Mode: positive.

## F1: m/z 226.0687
m/z 56.9652=42%  59.0495=37% [C3H7O+]  80.0496=100% [C5H6N+]  85.0285=51% [C4H5O2+]  89.0597=35% [C4H9O2+]  103.0753=47% [C5H11O2+]  113.9637=34%  120.0807=41%  203.0225=35%  226.0690=72% [precursor].
Annotation: Ion formula probably C8H13NNaO5+. This ion alone may not settle the call. Confidence 0.86. tR 67 s.

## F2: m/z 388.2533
m/z 70.0654=48%  72.0810=22%  86.0965=27%  89.0597=100% [C4H9O2+]  129.1022=22%  133.0858=51%  142.1226=21%  177.1116=16% [C8H17O4+]  187.1078=29%  371.2278=16% [C16H35O9+].
Annotation: Ion formula probably C16H38NO9+. Confidence 0.58. tR 69 s.

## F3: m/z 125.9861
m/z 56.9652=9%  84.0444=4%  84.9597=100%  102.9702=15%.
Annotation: Reads as calcium adduct ion (CaC3H4NO2+). Confidence 0.65. tR 67 s.

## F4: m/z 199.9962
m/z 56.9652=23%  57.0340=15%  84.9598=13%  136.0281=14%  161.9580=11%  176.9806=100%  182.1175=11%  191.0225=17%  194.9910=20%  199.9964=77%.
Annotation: Reads as inorganic or metal-containing ion. Confidence 0.80. tR 69 s.

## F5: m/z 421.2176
m/z 81.0336=79% [C5H5O+]  86.0965=36% [C5H12N+]  125.0232=51% [C6H5O3+]  146.0811=40% [C6H12NO3+]  154.0862=100% [C8H12NO2+]  172.0967=30% [C8H14NO3+]  198.0760=47% [C9H12NO4+]  214.1436=45% [C11H20NO3+]  228.1231=24% [C11H18NO4+]  246.1334=34% [C11H20NO5+].
Annotation: Ion formula probably C18H33N2O9+. A better scan would help confirm this. Confidence 0.70. tR 69 s.

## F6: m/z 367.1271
m/z 120.0807=5% [C8H10N+]  163.0277=7%  188.0706=5% [C11H10NO2+]  189.0435=6%  207.0539=14%  233.0696=22% [C10H14KN2O2+]  251.0800=11% [C10H16KN2O3+]  277.0953=27% [C12H18KN2O3+]  321.1218=100% [C14H22KN2O4+]  322.1253=7%.
Annotation: Ion formula probably C15H24KN2O6+. This ion alone may not settle the call. Confidence 0.55. tR 67 s.

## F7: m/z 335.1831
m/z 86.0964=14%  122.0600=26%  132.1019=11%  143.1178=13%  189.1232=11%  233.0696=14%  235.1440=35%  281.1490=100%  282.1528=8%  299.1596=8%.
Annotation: Low-mass fragments fit 143.1178 C7H15N2O+, 132.1019 C6H14NO2+, 122.0600 C7H8NO+, 86.0964 C5H12N+. tR 67 s.

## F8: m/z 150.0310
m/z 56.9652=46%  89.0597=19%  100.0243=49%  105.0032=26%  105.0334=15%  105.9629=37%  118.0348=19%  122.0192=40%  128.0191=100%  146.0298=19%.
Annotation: Low-mass fragments fit 89.0597 C4H9O2+. tR 68 s.

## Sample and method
Source: Homo sapiens
MS platform: Q Exactive
Study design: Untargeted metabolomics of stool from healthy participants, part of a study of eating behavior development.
Extract: ethanol-water (9:1)
Clinical group: healthy
Material: stool
Method: C18 RP-UHPLC, Q Exactive, positive mode
Dataset: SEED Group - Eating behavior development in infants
